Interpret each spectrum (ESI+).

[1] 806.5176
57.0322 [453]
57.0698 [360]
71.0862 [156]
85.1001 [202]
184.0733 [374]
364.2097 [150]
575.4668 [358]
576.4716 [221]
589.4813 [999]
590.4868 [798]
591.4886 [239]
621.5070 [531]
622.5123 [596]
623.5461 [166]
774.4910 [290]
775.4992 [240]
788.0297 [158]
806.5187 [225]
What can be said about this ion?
Neutral losses: CH4O to 774.4910. By mass alone: 71.0862 C5H11+, 57.0698 C4H9+. No formula scored well. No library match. Retention 14.7 min.

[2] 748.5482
57.0341 [233] C3H5O+
57.0701 [981] C4H9+
60.0435 [83] C2H6NO+
71.0853 [999] C5H11+
72.0891 [177]
75.0446 [60] C3H7O2+
81.0701 [140] C6H9+
85.1011 [467] C6H13+
123.1170 [100] C9H15+
133.0828 [63]
139.1096 [68]
157.0856 [91] C8H13O3+
184.0718 [99]
310.2002 [71] C17H28NO4+
353.2865 [86]
390.0750 [61]
489.4474 [100]
563.5425 [65] C37H71O3+
Annotation?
Best ion formula, uncertain: C40H79NO9P+. Estimated probability 0.72. Retention 14.8 min.

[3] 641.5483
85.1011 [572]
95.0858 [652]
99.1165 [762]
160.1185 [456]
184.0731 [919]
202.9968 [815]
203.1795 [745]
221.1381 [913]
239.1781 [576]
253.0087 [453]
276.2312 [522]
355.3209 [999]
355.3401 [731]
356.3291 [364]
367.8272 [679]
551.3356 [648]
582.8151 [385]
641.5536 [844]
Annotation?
By mass alone: 99.1165 C7H15+, 95.0858 C7H11+, 85.1011 C6H13+. No formula scored well. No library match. Retention 15.0 min.

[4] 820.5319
57.0319 [182]
57.0707 [413] C4H9+
141.1668 [321]
184.0724 [338] C5H15NO4P+
225.2614 [160]
399.8186 [185]
590.4794 [366] C36H64NO5+
602.1355 [346]
603.4971 [999] C38H67O5+
604.5004 [796]
605.5192 [244]
621.4751 [214]
635.5229 [559] C39H71O6+
636.5262 [344] C39H73O4P+•
637.5256 [411] C35H73O9+
642.4072 [374]
741.4612 [251]
788.5067 [386] C41H75NO11P+ (loss of CH4O)
What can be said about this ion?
Best ion formula, uncertain: C42H79NO12P+. This scan alone may not settle the call. Estimated probability 0.69. Retention 15.0 min.

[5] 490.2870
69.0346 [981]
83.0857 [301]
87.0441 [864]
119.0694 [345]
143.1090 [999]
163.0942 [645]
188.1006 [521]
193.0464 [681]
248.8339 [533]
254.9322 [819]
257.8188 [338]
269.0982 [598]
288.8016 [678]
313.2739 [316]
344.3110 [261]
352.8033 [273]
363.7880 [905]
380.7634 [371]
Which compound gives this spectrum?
By mass alone: 119.0694 C5H11O3+, 87.0441 C4H7O2+, 83.0857 C6H11+. No formula scored well. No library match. Retention 15.2 min.

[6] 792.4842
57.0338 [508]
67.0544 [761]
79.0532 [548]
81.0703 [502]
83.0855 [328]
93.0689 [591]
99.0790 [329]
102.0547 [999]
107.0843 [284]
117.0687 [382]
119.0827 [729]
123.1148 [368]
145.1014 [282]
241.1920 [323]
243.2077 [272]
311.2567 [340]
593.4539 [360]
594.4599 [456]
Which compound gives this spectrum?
By mass alone: 145.1014 C11H13+, 102.0547 C4H8NO2+, 83.0855 C6H11+, 81.0703 C6H9+, 67.0544 C5H7+, 57.0338 C3H5O+. No formula scored well. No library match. Retention 15.4 min.

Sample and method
Sample origin: Tunicata
Acquired on: 6545 Q-TOF LC/MS
Preparation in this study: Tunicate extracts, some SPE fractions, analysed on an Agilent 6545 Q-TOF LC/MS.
Material: tunicate
Method: Agilent 6545 Q-TOF LC/MS
Study: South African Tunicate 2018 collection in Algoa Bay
